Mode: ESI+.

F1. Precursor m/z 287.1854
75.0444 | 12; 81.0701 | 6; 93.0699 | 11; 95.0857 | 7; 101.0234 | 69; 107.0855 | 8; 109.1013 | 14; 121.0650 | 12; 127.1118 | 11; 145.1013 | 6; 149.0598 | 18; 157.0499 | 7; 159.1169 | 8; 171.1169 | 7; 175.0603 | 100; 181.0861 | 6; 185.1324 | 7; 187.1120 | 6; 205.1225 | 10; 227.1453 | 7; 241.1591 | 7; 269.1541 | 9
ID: Best ion formula, uncertain: C15H27O5+. Estimated probability 0.82. It comes off at 553 s.
Assigned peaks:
  75.0444 C3H7O2+
  81.0701 C6H9+
  93.0699 C7H9+ loss of C8H18O5
  95.0857 C7H11+ loss of C8H16O5
  101.0234 C4H5O3+ loss of C11H22O2
  107.0855 C8H11+ loss of C7H16O5
  109.1013 C8H13+ loss of C7H14O5
  121.0650 C8H9O+ loss of C7H18O4
  127.1118 C8H15O+ loss of C7H12O4
  145.1013 C11H13+ loss of C4H14O5
  149.0598 C9H9O2+ loss of C6H18O3
  157.0499 C7H9O4+ loss of C8H18O
  159.1169 C12H15+ loss of C3H12O5
  171.1169 C13H15+ loss of C2H12O5
  175.0603 C7H11O5+ loss of C8H16
  185.1324 C14H17+ loss of CH10O5
  187.1120 C13H15O+ loss of C2H12O4
  205.1225 C13H17O2+ loss of C2H10O3

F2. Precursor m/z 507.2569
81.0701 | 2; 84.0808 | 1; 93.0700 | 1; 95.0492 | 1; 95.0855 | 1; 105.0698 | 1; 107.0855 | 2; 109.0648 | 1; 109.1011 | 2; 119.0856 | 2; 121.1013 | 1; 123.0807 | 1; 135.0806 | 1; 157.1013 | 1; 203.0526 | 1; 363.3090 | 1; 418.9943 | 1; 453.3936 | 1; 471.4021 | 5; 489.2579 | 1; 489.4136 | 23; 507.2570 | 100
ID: The ion is C25H40NaO9+. Another ion of the same compound would help confirm this. It comes off at 558 s.

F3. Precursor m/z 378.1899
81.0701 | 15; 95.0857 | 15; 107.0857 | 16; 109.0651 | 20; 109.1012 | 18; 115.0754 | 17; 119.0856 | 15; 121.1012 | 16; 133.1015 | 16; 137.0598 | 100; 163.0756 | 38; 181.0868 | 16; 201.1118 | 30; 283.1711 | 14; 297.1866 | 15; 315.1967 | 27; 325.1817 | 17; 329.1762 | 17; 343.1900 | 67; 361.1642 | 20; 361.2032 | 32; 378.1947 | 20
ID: Ion C20H28NO6+, likely [M+NH4]+ of C20H24O6; structure open. Estimated probability 0.77. It comes off at 560 s.
Assigned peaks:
  81.0701 C6H9+
  95.0857 C7H11+
  107.0857 C8H11+
  109.0651 C7H9O+
  109.1012 C8H13+
  115.0754 C6H11O2+
  119.0856 C9H11+
  121.1012 C9H13+
  133.1015 C10H13+
  137.0598 C8H9O2+
  163.0756 C10H11O2+
  181.0868 C10H13O3+ loss of C10H15NO3
  201.1118 C10H17O4+ loss of C10H11NO2
  361.1642 C20H25O6+ loss of NH3
  378.1947 C20H28NO6+ (precursor)

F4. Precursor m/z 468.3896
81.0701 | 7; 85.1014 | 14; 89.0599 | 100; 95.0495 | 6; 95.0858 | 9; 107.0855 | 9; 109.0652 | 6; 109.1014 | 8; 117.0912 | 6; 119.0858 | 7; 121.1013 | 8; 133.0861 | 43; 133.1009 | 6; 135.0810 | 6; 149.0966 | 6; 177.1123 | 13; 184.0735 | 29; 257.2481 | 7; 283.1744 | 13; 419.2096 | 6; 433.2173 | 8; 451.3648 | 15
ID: Ion C24H54NO7+, likely [M+NH4]+ of C24H50O7; structure open. Likely class: Organooxygen compounds. A better scan would help confirm this. Estimated probability 0.78. It comes off at 563 s.
Structure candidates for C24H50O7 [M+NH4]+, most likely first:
  Hexaethylene glycol monododecyl ether, CCCCCCCCCCCCOCCOCCOCCOCCOCCOCCO, p=0.30
  CCCCCCCCCCC(C)OCCOCCOCCOCCOCCOCCO (in silico), p=0.04
  not listed, p=0.66
Assigned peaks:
  81.0701 C6H9+
  85.1014 C6H13+
  95.0495 C6H7O+
  95.0858 C7H11+
  107.0855 C8H11+
  109.0652 C7H9O+
  109.1014 C8H13+
  117.0912 C6H13O2+
  119.0858 C9H11+
  121.1013 C9H13+
  133.1009 C10H13+
  135.0810 C9H11O+
  149.0966 C10H13O+
  257.2481 C16H33O2+
  283.1744 C12H27O7+ loss of C12H27N

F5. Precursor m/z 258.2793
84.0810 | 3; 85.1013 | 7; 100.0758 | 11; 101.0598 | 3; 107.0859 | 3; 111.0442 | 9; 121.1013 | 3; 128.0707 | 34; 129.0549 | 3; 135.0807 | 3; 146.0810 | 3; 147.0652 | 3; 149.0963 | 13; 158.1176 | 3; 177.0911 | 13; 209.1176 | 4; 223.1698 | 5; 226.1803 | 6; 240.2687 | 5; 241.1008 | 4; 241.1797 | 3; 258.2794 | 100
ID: Best ion formula, uncertain: C16H36NO+. A better scan would help confirm this. It comes off at 576 s.

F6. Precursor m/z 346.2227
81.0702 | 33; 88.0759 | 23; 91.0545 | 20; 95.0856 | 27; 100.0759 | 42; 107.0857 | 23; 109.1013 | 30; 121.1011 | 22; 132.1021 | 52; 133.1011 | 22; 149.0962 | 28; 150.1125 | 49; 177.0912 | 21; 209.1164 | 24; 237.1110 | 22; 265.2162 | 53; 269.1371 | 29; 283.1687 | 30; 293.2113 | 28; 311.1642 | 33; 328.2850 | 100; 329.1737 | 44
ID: The ion is C17H32NO6+. A better scan would help confirm this. Estimated probability 0.95. It comes off at 564 s.
Assigned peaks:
  81.0702 C6H9+
  91.0545 C7H7+
  95.0856 C7H11+
  107.0857 C8H11+
  109.1013 C8H13+
  121.1011 C9H13+
  133.1011 C10H13+
  149.0962 C10H13O+ loss of C7H19NO5
  150.1125 C6H16NO3+ loss of C11H16O3
  177.0912 C11H13O2+ loss of C6H19NO4

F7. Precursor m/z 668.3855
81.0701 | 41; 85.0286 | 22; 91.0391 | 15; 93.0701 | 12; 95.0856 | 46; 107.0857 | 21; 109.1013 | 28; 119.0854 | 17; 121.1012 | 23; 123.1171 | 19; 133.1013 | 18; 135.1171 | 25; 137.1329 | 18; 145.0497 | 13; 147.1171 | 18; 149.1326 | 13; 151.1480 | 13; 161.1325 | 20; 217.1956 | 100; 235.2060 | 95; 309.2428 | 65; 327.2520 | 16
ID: Best ion formula, uncertain: C31H58NO14+. It comes off at 566 s.
Assigned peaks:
  81.0701 C6H9+
  85.0286 C4H5O2+
  91.0391 C3H7O3+
  93.0701 C7H9+
  95.0856 C7H11+
  107.0857 C8H11+
  109.1013 C8H13+
  119.0854 C9H11+
  121.1012 C9H13+
  123.1171 C9H15+
  133.1013 C10H13+
  135.1171 C10H15+
  137.1329 C10H17+
  145.0497 C6H9O4+
  147.1171 C11H15+
  149.1326 C11H17+
  151.1480 C11H19+
  161.1325 C12H17+
  217.1956 C16H25+
  235.2060 C16H27O+
  309.2428 C19H33O3+

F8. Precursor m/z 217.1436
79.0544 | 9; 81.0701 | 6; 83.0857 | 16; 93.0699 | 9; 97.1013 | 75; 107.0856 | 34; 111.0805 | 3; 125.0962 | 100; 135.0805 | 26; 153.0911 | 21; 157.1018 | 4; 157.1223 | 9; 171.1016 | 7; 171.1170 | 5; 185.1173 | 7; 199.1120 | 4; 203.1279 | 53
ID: [M+H]+ of C11H20O4, probably Dimethyl azelate, COC(=O)CCCCCCCC(=O)OC. Estimated probability 0.71. It comes off at 563 s.
Structure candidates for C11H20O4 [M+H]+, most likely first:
  Dimethyl azelate, COC(=O)CCCCCCCC(=O)OC, p=0.71
  10-Methoxy-10-oxodecanoic acid, COC(=O)CCCCCCCCC(=O)O, p=0.04
  not listed, p=0.25
Assigned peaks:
  79.0544 C6H7+ loss of C5H14O4
  81.0701 C6H9+ loss of C5H12O4
  83.0857 C6H11+ loss of C5H10O4
  93.0699 C7H9+ loss of C4H12O4
  97.1013 C7H13+ loss of C4H8O4
  107.0856 C8H11+ loss of C3H10O4
  125.0962 C8H13O+ loss of C3H8O3
  135.0805 C9H11O+ loss of C2H10O3
  153.0911 C9H13O2+ loss of C2H8O2
  157.1223 C9H17O2+ from *CCCCCCCC(=O)OC
  171.1016 C9H15O3+ loss of C2H6O
  185.1173 C10H17O3+ loss of CH4O
  203.1279 C10H19O4+ loss of CH2

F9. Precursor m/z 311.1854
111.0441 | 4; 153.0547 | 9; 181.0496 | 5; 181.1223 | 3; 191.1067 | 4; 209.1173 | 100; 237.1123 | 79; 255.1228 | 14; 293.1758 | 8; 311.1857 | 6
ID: Ion C17H27O5+, likely [M+H]+ of C17H26O5; structure open. Estimated probability 0.83. It comes off at 562 s.
Assigned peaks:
  111.0441 C6H7O2+
  153.0547 C8H9O3+ loss of C9H18O2
  181.0496 C9H9O4+ loss of C8H18O
  191.1067 C12H15O2+ loss of C5H12O3
  209.1173 C12H17O3+ loss of C5H10O2
  237.1123 C13H17O4+ loss of C4H10O
  255.1228 C13H19O5+ loss of C4H8
  293.1758 C17H25O4+ loss of H2O
  311.1857 C17H27O5+ (precursor)

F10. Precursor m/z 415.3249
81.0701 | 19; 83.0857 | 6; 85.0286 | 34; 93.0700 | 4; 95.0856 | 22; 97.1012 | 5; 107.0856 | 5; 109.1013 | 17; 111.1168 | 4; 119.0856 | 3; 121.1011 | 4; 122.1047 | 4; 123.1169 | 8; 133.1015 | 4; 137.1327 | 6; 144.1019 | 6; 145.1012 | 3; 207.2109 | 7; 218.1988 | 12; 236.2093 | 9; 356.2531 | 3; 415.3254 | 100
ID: Low-mass fragments fit 145.1012 C11H13+, 144.1019 C7H14NO2+, 137.1327 C10H17+, 133.1015 C10H13+, 123.1169 C9H15+, 121.1011 C9H13+, 119.0856 C9H11+, 111.1168 C8H15+, 109.1013 C8H13+, 107.0856 C8H11+, 97.1012 C7H13+, 95.0856 C7H11+, 93.0700 C7H9+, 85.0286 C4H5O2+, 83.0857 C6H11+, 81.0701 C6H9+. It comes off at 561 s.

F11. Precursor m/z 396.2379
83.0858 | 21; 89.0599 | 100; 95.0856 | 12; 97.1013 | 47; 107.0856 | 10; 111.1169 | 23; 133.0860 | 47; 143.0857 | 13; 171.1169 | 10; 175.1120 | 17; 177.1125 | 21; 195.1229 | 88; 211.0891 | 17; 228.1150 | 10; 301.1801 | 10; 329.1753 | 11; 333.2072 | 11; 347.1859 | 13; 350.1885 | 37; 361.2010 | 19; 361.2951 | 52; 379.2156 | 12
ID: Best ion formula, uncertain: C21H34NO6+. Estimated probability 0.81. It comes off at 563 s.
Assigned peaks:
  83.0858 C6H11+
  95.0856 C7H11+
  97.1013 C7H13+
  107.0856 C8H11+
  111.1169 C8H15+
  143.0857 C11H11+
  171.1169 C13H15+
  175.1120 C12H15O+
  195.1229 C8H19O5+
  301.1801 C19H25O3+ loss of C2H9NO3
  329.1753 C20H25O4+ loss of CH9NO2
  333.2072 C20H29O4+ loss of CH5NO2
  347.1859 C20H27O5+ loss of CH7NO
  361.2010 C21H29O5+ loss of H2O + NH3

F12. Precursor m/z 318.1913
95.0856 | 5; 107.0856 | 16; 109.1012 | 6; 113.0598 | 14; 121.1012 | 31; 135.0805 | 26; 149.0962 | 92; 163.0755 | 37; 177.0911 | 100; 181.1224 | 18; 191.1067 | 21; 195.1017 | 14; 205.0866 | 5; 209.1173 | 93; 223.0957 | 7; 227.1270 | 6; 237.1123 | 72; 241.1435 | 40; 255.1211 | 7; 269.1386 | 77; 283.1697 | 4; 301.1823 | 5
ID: Ion C15H28NO6+, likely [M+NH4]+ of C15H24O6; structure open. Estimated probability 0.99. It comes off at 577 s.
Assigned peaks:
  95.0856 C7H11+
  107.0856 C8H11+
  109.1012 C8H13+
  113.0598 C6H9O2+
  121.1012 C9H13+ loss of C6H15NO6
  135.0805 C9H11O+ loss of C6H17NO5
  149.0962 C10H13O+ loss of C5H15NO5
  163.0755 C10H11O2+ loss of C5H17NO4
  181.1224 C11H17O2+ loss of C4H11NO4
  191.1067 C12H15O2+ loss of C3H13NO4
  205.0866 C12H13O3+ loss of C3H15NO3
  209.1173 C12H17O3+ loss of C3H11NO3
  223.0957 C12H15O4+ loss of C3H13NO2
  237.1123 C13H17O4+ loss of C2H11NO2
  241.1435 C13H21O4+ loss of C2H7NO2
  269.1386 C14H21O5+ loss of CH7NO

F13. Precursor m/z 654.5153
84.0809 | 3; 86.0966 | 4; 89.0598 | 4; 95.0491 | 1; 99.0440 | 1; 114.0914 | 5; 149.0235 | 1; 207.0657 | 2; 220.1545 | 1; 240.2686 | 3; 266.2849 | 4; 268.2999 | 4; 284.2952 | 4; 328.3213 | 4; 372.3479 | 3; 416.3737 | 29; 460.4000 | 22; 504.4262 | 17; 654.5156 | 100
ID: Best ion formula, uncertain: C34H72NO10+. Another ion of the same compound would help confirm this. Estimated probability 0.68. It comes off at 577 s.
Assigned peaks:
  84.0809 C5H10N+
  86.0966 C5H12N+
  114.0914 C6H12NO+
  207.0657 C11H11O4+
  240.2686 C16H34N+
  266.2849 C18H36N+
  268.2999 C18H38N+
  284.2952 C18H38NO+
  328.3213 C20H42NO2+
  372.3479 C22H46NO3+
  416.3737 C24H50NO4+
  460.4000 C26H54NO5+ loss of C8H18O5
  504.4262 C28H58NO6+ loss of C6H14O4
  654.5156 C34H72NO10+ (precursor)

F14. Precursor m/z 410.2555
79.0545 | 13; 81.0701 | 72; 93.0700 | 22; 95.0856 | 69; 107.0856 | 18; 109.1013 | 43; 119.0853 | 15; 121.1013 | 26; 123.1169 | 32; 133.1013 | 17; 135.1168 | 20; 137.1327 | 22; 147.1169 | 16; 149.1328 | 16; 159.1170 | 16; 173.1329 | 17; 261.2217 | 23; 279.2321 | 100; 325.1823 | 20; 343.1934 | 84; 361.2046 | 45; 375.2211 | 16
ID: Best ion formula, uncertain: C22H36NO6+. A better scan would help confirm this. Estimated probability 0.69. It comes off at 559 s.
Structure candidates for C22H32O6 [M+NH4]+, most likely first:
  Nigakilactone B, COC1=CC(C)C2CC3OC(=O)CC4C(C)C(OC)C(O)C(C2(C)C1=O)C34C, p=0.12
  COC1=CC(C)C2CC3OC(O)CC4C(C)C5OCOC5C(C2(C)C1=O)C34C, p=0.04
  not listed, p=0.84
Assigned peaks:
  79.0545 C6H7+
  81.0701 C6H9+
  93.0700 C7H9+
  95.0856 C7H11+
  107.0856 C8H11+
  109.1013 C8H13+
  119.0853 C9H11+
  121.1013 C9H13+
  123.1169 C9H15+
  133.1013 C10H13+
  135.1168 C10H15+
  137.1327 C10H17+
  147.1169 C11H15+
  149.1328 C11H17+
  159.1170 C12H15+
  173.1329 C13H17+
  261.2217 C18H29O+ loss of C4H7NO5
  279.2321 C18H31O2+ loss of C4H5NO4

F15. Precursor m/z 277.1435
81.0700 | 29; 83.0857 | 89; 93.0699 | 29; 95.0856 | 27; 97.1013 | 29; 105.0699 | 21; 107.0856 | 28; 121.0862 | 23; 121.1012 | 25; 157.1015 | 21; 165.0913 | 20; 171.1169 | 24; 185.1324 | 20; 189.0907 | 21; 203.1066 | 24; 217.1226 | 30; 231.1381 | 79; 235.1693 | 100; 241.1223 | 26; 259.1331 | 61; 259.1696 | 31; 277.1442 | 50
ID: The ion is C16H21O4+. Estimated probability 1.00. It comes off at 553 s.
Assigned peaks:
  81.0700 C6H9+ loss of C10H12O4
  83.0857 C6H11+ loss of C10H10O4
  93.0699 C7H9+ loss of C9H12O4
  95.0856 C7H11+ loss of C9H10O4
  97.1013 C7H13+ loss of C9H8O4
  105.0699 C8H9+ loss of C8H12O4
  107.0856 C8H11+ loss of C8H10O4
  121.0862 C5H13O3+ loss of C11H8O
  121.1012 C9H13+ loss of C7H8O4
  157.1015 C12H13+ loss of C4H8O4
  165.0913 C10H13O2+ loss of C6H8O2
  171.1169 C13H15+ loss of C3H6O4
  185.1324 C14H17+ loss of C2H4O4
  189.0907 C12H13O2+ loss of C4H8O2
  203.1066 C13H15O2+ loss of C3H6O2
  217.1226 C14H17O2+ loss of C2H4O2
  231.1381 C15H19O2+ loss of CH2O2
  241.1223 C16H17O2+ loss of 2 H2O
  259.1331 C16H19O3+ loss of H2O
  277.1442 C16H21O4+ (precursor)

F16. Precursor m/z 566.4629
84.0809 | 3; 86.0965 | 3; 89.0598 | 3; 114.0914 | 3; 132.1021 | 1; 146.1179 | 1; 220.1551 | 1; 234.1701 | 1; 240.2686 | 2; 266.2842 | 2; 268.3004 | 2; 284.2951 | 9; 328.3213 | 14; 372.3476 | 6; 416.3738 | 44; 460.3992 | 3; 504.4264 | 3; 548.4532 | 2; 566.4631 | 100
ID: Best ion formula, uncertain: C30H64NO8+. Estimated probability 0.61. It comes off at 578 s.
Structure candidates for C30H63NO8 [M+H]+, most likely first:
  CCCCCCCCCCCCCCN(CCOCCOCCOCCO)CCOCCOCCOCCO (in silico), p=0.22
  not listed, p=0.78
Assigned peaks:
  84.0809 C5H10N+
  86.0965 C5H12N+
  114.0914 C6H12NO+
  240.2686 C16H34N+
  266.2842 C18H36N+
  268.3004 C18H38N+
  284.2951 C18H38NO+
  328.3213 C20H42NO2+
  372.3476 C22H46NO3+ loss of C8H18O5
  416.3738 C24H50NO4+ loss of C6H14O4
  460.3992 C26H54NO5+ loss of C4H10O3
  504.4264 C28H58NO6+ loss of C2H6O2
  548.4532 C30H62NO7+ loss of H2O
  566.4631 C30H64NO8+ (precursor)

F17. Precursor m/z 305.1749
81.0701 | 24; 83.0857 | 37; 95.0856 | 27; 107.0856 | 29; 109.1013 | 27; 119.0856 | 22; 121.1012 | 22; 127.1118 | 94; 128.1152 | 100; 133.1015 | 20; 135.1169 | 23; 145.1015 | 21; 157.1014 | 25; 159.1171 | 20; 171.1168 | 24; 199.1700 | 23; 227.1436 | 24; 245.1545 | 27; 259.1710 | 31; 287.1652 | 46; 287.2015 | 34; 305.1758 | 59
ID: Ion C18H25O4+, likely [M+H]+ of C18H24O4; structure open. Estimated probability 0.80. It comes off at 573 s.
Structure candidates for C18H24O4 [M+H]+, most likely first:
  C=C1CCC(C2CC(=O)OC2=O)C(=O)CCC2C1CC2(C)C, p=0.16
  not listed, p=0.84
Assigned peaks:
  81.0701 C6H9+
  83.0857 C6H11+
  95.0856 C7H11+
  107.0856 C8H11+ loss of C10H14O4
  109.1013 C8H13+ loss of C10H12O4
  119.0856 C9H11+ loss of C9H14O4
  121.1012 C9H13+ loss of C9H12O4
  127.1118 C8H15O+ loss of C10H10O3
  133.1015 C10H13+ loss of C8H12O4
  135.1169 C10H15+ loss of C8H10O4
  145.1015 C11H13+ loss of C7H12O4
  157.1014 C12H13+ loss of C6H12O4
  159.1171 C12H15+ loss of C6H10O4
  171.1168 C13H15+ loss of C5H10O4
  227.1436 C16H19O+ loss of C2H6O3
  245.1545 C16H21O2+ loss of C2H4O2
  287.1652 C18H23O3+ loss of H2O
  305.1758 C18H25O4+ (precursor)

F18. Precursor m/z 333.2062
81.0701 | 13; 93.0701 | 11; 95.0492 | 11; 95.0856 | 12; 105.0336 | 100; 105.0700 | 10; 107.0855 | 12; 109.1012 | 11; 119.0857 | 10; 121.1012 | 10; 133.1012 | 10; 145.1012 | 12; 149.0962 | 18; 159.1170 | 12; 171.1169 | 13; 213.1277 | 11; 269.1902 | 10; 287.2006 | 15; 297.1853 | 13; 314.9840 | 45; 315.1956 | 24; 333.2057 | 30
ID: Ion C20H29O4+, likely [M+H]+ of C20H28O4; structure open. Estimated probability 0.84. It comes off at 573 s.
Assigned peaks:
  81.0701 C6H9+
  93.0701 C7H9+
  95.0492 C6H7O+
  95.0856 C7H11+
  105.0336 C7H5O+
  105.0700 C8H9+
  107.0855 C8H11+
  109.1012 C8H13+
  119.0857 C9H11+
  121.1012 C9H13+
  133.1012 C10H13+
  145.1012 C11H13+ loss of C9H16O4
  149.0962 C10H13O+ loss of C10H16O3
  159.1170 C12H15+ loss of C8H14O4
  171.1169 C13H15+ loss of C7H14O4
  213.1277 C15H17O+ loss of C5H12O3
  269.1902 C19H25O+ loss of CH2O2 + H2O
  287.2006 C19H27O2+ loss of CH2O2
  297.1853 C20H25O2+ loss of 2 H2O
  315.1956 C20H27O3+ loss of H2O
  333.2057 C20H29O4+ (precursor)

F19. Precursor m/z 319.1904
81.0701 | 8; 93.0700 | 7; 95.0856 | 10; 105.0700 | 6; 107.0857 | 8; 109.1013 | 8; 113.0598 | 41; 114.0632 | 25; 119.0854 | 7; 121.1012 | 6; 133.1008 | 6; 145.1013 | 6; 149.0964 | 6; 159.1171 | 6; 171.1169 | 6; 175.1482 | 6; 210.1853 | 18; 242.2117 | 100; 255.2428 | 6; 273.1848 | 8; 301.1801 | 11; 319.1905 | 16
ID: Best ion formula, uncertain: C19H27O4+. Much of the strong signal is not assigned to this ion. It comes off at 563 s.

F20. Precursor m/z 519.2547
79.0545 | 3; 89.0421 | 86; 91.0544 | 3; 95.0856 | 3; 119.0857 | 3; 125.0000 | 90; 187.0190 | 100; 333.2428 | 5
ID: Best ion formula, uncertain: C25H44O7PS+. Estimated probability 0.58. It comes off at 571 s.
Assigned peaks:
  89.0421 C4H9S+
  125.0000 C2H6O4P+
  187.0190 C4H12O4PS+
  333.2428 C21H33O3+ loss of C4H11O4PS

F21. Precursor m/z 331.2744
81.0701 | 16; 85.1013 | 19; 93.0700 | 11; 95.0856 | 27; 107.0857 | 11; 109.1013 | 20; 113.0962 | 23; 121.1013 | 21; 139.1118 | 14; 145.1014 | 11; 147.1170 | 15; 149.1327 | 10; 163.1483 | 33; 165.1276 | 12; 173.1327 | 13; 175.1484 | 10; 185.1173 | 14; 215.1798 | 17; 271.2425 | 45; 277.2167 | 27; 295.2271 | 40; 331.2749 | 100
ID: Low-mass fragments fit 173.1327 C13H17+, 165.1276 C11H17O+, 163.1483 C12H19+, 149.1327 C11H17+, 147.1170 C11H15+, 145.1014 C11H13+, 139.1118 C9H15O+, 121.1013 C9H13+, 113.0962 C7H13O+, 109.1013 C8H13+, 107.0857 C8H11+, 95.0856 C7H11+, 93.0700 C7H9+, 85.1013 C6H13+, 81.0701 C6H9+. It comes off at 556 s.

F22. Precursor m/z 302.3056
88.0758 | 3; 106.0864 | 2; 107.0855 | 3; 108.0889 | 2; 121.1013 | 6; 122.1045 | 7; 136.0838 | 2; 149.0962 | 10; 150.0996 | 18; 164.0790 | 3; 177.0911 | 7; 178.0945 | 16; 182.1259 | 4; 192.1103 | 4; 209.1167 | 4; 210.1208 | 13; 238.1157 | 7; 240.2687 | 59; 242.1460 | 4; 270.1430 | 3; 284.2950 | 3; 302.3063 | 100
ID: The ion is C18H40NO2+. It comes off at 573 s.

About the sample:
Source given for the study: environmental samples
MS platform: Q Exactive
Study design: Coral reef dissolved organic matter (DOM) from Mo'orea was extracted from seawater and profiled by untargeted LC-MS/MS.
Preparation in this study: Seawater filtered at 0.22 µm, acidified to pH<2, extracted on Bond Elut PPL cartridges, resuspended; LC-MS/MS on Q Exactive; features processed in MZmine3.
Setting: coral reef, Mo'orea
Method: Q Exactive LC-MS/MS, PPL extract
Material: seawater DOM (PPL extract)
Study: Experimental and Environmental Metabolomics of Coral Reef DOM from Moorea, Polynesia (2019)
